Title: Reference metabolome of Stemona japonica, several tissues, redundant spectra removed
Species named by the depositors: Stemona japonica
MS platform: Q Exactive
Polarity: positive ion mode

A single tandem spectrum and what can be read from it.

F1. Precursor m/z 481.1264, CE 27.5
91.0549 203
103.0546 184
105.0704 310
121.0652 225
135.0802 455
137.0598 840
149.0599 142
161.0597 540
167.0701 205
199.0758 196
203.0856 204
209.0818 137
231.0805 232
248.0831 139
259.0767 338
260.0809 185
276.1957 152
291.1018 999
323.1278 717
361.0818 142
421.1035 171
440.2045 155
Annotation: Small ions: 135.0802 C9H11O+, 121.0652 C8H9O+, 105.0704 C8H9+, 103.0546 C8H7+.
